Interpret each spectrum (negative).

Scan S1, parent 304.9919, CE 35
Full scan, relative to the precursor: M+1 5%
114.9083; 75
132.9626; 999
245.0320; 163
Likely inorganic or metal-containing ion. This scan alone may not settle the call. (p = 0.78). RT = 17.0 min

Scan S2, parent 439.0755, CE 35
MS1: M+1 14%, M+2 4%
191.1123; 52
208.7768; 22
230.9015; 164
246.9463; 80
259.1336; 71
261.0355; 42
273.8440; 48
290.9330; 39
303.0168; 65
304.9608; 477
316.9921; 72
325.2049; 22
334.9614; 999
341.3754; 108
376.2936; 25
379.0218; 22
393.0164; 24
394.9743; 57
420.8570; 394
Likely inorganic or metal-containing ion. (p = 0.65). RT = 16.3 min

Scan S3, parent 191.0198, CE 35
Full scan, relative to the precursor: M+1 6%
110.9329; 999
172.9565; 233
The ion is C6H7O7-. This scan alone may not settle the call. Much of the strong signal is not assigned to this ion. RT = 16.3 min

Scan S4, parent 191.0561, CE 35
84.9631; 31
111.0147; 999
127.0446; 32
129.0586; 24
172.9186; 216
Tentative composition C7H11O6-. Much of the strong signal is not assigned to this ion. The spectrum may be mixed. RT = 16.9 min

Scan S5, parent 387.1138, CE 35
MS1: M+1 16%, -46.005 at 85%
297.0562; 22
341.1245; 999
Tentative composition C13H23O13-. This scan alone may not settle the call. Much of the strong signal is not assigned to this ion. RT = 16.7 min

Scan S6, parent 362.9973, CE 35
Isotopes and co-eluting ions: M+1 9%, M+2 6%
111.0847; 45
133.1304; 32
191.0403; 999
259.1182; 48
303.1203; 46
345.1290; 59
Likely inorganic or metal-containing ion. This scan alone may not settle the call. (p = 0.78). RT = 16.5 min

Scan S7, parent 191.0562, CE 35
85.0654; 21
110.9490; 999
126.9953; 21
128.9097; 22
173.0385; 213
Tentative composition C7H11O6-. This scan alone may not settle the call. Much of the strong signal is not assigned to this ion. The spectrum may be mixed. RT = 16.4 min

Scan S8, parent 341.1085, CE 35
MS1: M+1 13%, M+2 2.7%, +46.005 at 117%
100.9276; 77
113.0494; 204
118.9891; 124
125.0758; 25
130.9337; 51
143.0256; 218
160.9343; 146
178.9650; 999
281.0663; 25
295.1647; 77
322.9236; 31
Tentative composition C12H21O11-. This scan alone may not settle the call. Much of the strong signal is not assigned to this ion. RT = 16.7 min

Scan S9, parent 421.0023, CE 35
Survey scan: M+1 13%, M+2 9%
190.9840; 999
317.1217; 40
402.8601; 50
Likely inorganic or metal-containing ion. (p = 0.65). RT = 16.5 min

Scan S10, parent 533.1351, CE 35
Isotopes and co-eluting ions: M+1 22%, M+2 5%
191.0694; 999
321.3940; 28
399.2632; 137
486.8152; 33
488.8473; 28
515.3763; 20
Formula candidates: C23H25N4O9S- (score 0.08, explains 47%). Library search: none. RT = 16.8 min

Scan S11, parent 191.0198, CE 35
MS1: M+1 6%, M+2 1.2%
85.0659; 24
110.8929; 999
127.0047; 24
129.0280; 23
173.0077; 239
Likely inorganic or metal-containing ion. This scan alone may not settle the call. (p = 0.78). RT = 16.7 min

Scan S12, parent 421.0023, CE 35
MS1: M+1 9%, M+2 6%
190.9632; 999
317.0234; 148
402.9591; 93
Likely inorganic or metal-containing ion. (p = 0.65). RT = 17.1 min

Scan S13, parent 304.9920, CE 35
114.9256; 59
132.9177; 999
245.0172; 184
Likely inorganic or metal-containing ion. This scan alone may not settle the call. (p = 0.78). RT = 16.9 min

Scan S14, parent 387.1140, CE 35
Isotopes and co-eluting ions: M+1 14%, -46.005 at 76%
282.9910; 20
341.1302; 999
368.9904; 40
Tentative composition C13H23O13-. Another ion of the same compound would help confirm this. Much of the strong signal is not assigned to this ion. RT = 17.1 min

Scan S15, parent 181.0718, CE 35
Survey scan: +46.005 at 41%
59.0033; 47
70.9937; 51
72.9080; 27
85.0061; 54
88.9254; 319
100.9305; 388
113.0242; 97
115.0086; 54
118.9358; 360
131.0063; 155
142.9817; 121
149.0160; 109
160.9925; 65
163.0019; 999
Tentative composition C6H13O6-. Much of the strong signal is not assigned to this ion. RT = 16.8 min

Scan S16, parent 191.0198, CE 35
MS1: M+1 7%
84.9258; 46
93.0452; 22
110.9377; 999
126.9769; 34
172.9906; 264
Likely inorganic or metal-containing ion. This scan alone may not settle the call. (p = 0.78). RT = 17.2 min

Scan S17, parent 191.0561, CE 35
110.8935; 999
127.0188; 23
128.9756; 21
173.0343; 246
Tentative composition C7H11O6-. Much of the strong signal is not assigned to this ion. The spectrum may be mixed. RT = 16.4 min

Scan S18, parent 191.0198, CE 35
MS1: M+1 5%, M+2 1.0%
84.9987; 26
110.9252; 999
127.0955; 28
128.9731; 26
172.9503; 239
Tentative composition C6H7O7-. This scan alone may not settle the call. Much of the strong signal is not assigned to this ion. RT = 16.7 min

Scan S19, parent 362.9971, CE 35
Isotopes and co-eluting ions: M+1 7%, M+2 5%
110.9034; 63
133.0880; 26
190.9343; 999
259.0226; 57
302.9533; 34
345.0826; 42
Likely inorganic or metal-containing ion. (p = 0.65). RT = 16.7 min

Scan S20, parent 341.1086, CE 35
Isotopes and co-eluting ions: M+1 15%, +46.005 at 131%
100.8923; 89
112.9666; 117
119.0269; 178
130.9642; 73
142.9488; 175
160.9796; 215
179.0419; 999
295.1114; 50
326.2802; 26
Tentative composition C12H21O11-. This scan alone may not settle the call. RT = 17.1 min

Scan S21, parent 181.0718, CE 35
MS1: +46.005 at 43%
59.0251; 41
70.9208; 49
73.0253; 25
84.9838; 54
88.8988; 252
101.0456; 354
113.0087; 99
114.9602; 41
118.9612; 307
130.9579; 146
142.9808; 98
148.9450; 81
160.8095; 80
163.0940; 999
Tentative composition C6H13O6-. Much of the strong signal is not assigned to this ion. RT = 17.0 min

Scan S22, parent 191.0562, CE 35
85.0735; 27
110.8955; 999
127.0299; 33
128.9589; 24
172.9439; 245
Tentative composition C7H11O6-. Much of the strong signal is not assigned to this ion. The spectrum may be mixed. RT = 16.9 min

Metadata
Listed for the study as a whole: Petroselinum crispum, blank sample
MS platform: LTQ-FT (Thermo Fisher Scientific)
Sample: treatment: greenhouse grown; cultivar: Paramount; organism: Petroselinum crispum; tissue: shoot
Data set: LC-MS analysis of parsley
